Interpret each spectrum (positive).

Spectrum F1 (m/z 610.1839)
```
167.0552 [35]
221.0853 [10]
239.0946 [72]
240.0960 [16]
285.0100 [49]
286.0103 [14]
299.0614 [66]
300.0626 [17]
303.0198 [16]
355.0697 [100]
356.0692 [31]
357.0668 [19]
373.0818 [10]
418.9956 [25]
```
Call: Likely siloxane background ion. A better scan would help confirm this. Confidence 0.93. Observed at 10.0 min.

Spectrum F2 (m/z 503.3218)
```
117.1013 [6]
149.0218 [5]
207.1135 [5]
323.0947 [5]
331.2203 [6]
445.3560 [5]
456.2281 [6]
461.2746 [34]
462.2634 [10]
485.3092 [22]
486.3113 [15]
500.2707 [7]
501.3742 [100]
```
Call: Neutral losses: H2O to 485.3092, C3H6 to 461.2746. By mass alone: 117.1013 C5H13N2O+. Formula: undetermined. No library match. Observed at 10.1 min.

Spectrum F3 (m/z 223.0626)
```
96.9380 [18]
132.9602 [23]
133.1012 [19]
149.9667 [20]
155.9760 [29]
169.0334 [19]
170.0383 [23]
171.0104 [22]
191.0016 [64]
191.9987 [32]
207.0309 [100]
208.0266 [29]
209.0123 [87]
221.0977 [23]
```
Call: Likely metal adduct ion. Confidence 0.67. Observed at 9.2 min.

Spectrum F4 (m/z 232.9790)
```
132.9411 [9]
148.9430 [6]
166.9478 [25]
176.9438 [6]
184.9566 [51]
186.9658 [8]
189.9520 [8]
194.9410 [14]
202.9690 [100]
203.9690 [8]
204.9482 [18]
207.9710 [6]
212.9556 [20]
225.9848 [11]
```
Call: Likely inorganic or metal-containing ion. Confidence 0.80. Observed at 3.7 min.

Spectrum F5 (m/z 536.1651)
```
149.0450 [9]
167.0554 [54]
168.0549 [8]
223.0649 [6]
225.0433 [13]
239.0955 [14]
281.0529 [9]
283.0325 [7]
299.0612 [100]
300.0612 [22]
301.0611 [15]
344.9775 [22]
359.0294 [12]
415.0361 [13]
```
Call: Likely siloxane background ion. Confidence 0.95. Observed at 11.9 min.

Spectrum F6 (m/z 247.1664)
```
107.0549 [7]
111.0382 [7]
120.0871 [6]
124.0860 [100] "C6H10N3+"
125.0874 [7]
131.0852 [5]
136.0607 [27] "C5H6N5+"
148.0885 [17]
160.1152 [6]
163.1027 [9]
189.1236 [7]
```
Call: Ion formula probably C12H19N6+. The call may need more than this one scan. Confidence 0.74. Observed at 10.5 min.

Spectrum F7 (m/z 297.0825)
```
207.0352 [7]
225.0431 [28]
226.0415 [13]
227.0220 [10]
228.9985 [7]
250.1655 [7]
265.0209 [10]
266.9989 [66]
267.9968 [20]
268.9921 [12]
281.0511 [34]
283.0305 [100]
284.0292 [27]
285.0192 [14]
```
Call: Ion formula probably C11H13N4O6+. Another ion of the same compound would help confirm this. Much of the strong signal is not assigned to this ion. Observed at 7.9 min.

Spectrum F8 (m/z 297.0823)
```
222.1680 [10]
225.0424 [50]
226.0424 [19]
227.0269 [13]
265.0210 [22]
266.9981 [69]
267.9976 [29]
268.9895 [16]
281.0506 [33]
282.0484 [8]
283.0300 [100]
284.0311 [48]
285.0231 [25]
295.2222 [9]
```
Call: Formula: undetermined. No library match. Observed at 9.2 min.

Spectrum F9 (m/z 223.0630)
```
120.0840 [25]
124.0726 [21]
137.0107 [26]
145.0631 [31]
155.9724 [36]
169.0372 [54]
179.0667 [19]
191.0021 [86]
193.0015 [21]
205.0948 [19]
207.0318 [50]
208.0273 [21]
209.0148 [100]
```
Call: Likely metal adduct ion. Confidence 0.67. Observed at 8.6 min.

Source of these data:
MS platform: maXis
Run type: blank
Study: C.acnes and S.aureus BHI coculture
Keywords: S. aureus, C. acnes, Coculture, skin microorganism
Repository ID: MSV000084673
